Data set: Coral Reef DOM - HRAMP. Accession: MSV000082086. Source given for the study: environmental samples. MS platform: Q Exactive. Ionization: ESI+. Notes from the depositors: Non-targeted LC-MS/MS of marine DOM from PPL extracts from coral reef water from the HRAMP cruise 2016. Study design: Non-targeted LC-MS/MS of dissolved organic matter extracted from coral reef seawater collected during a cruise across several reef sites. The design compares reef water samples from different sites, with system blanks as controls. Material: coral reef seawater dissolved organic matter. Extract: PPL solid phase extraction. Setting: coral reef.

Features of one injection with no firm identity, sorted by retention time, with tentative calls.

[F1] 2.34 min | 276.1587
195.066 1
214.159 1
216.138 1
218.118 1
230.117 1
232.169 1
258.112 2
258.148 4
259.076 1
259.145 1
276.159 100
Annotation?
Unassigned.

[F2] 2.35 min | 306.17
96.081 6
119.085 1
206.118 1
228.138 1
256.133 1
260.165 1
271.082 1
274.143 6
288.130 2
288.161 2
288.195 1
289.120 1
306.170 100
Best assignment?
By mass alone: 119.085 C9H11+, 96.081 C6H10N+.

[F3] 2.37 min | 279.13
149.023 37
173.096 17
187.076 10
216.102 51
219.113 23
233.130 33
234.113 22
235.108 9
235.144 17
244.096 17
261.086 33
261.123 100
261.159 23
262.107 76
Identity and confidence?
Unknown.

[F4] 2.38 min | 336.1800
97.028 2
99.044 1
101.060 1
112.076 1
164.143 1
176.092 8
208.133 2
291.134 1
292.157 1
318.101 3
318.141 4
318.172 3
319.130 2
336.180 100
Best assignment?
By mass alone: 164.143 C11H18N+, 101.060 C5H9O2+.

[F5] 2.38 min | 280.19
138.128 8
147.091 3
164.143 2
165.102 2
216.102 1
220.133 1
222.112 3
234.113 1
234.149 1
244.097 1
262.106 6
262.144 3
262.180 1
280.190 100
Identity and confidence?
By mass alone: 164.143 C11H18N+, 138.128 C9H16N+.

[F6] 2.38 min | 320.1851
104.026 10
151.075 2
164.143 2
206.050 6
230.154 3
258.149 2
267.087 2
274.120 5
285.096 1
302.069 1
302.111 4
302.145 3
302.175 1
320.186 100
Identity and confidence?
By mass alone: 164.143 C11H18N+.

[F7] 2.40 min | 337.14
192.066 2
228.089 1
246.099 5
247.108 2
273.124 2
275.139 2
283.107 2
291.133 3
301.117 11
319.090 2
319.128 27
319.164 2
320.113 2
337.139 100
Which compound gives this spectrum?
Unknown.

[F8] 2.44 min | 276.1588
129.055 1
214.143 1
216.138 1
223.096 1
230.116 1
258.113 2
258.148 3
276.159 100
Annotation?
By mass alone: 129.055 C6H9O3+.

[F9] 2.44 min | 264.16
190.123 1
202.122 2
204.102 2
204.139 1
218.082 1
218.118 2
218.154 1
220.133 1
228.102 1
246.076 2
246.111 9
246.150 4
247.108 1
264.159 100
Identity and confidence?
No confident match or formula.

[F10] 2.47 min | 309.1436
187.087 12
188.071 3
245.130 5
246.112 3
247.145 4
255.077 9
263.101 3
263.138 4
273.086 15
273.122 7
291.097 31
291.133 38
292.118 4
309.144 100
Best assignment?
Unknown.

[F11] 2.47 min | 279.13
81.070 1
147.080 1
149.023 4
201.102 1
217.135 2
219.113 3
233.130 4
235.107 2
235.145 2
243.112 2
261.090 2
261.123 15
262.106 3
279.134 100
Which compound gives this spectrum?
By mass alone: 81.070 C6H9+.

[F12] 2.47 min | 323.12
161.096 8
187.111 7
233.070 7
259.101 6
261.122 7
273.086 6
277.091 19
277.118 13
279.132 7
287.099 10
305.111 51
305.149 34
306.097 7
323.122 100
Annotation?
No annotation.

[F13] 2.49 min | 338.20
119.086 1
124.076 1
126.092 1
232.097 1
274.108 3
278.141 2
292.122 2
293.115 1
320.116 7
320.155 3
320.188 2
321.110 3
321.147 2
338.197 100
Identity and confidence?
Reads as iron adduct ion (FeC15H35N2ONa+).

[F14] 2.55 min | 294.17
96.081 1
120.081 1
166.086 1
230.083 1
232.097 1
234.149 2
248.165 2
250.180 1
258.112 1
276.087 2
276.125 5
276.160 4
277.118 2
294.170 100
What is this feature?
By mass alone: 120.081 C8H10N+, 96.081 C6H10N+.

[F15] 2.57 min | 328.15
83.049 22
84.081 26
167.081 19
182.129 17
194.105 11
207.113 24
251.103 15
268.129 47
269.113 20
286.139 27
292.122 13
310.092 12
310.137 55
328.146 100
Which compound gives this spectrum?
By mass alone: 84.081 C5H10N+, 83.049 C5H7O+.

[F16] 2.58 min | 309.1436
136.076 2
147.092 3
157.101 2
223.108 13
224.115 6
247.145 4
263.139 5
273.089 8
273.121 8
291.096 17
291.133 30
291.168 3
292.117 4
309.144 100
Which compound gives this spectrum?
By mass alone: 157.101 C12H13+, 147.092 C9H11N2+.

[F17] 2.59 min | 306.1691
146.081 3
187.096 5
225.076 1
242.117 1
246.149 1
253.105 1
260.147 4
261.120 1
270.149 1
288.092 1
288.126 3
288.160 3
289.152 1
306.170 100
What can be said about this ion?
By mass alone: 146.081 C6H12NO3+.

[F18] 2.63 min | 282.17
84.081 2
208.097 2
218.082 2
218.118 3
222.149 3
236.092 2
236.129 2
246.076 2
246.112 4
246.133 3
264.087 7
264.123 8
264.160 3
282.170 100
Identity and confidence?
By mass alone: 84.081 C5H10N+.

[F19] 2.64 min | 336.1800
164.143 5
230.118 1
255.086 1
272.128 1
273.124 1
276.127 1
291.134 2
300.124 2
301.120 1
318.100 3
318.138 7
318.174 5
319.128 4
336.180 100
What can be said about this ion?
By mass alone: 164.143 C11H18N+.

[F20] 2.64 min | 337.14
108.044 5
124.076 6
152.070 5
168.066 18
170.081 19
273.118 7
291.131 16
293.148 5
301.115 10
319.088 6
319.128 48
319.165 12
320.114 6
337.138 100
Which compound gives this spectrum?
By mass alone: 170.081 C8H12NO3+, 124.076 C7H10NO+.

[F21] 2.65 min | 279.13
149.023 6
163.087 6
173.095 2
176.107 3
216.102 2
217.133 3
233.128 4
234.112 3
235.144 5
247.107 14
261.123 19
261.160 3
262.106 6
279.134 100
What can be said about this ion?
Unknown.

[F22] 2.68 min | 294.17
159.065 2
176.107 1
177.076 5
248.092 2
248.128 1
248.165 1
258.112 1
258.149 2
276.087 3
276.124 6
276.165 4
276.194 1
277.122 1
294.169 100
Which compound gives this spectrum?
Unknown.

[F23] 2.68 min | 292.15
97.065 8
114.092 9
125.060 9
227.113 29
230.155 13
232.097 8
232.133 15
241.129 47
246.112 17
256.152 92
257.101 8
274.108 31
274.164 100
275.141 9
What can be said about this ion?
By mass alone: 125.060 C7H9O2+, 114.092 C6H12NO+, 97.065 C6H9O+.

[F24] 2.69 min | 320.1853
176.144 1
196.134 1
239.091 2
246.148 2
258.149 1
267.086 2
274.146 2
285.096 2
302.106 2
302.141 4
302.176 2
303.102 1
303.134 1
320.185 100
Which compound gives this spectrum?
Unknown.

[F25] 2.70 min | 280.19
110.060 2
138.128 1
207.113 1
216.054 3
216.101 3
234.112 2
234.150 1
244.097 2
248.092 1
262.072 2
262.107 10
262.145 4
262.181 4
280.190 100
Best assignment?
By mass alone: 138.128 C9H16N+.

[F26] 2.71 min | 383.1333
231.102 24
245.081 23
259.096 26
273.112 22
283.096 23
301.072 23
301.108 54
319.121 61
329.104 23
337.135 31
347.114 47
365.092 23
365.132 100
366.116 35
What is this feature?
No annotation.

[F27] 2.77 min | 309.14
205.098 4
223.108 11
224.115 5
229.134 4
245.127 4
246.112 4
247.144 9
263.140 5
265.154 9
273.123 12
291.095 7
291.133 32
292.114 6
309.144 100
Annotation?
Likely metal adduct ion.

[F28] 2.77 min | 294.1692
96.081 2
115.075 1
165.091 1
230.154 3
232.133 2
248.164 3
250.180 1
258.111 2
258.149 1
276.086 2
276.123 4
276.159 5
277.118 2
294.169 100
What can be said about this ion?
By mass alone: 96.081 C6H10N+.

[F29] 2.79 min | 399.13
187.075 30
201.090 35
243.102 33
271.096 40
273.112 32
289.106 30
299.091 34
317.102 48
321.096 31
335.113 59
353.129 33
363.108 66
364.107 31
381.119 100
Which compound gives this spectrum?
Reads as calcium adduct ion (CaC15H28O8Na+). This scan alone may not settle the call.
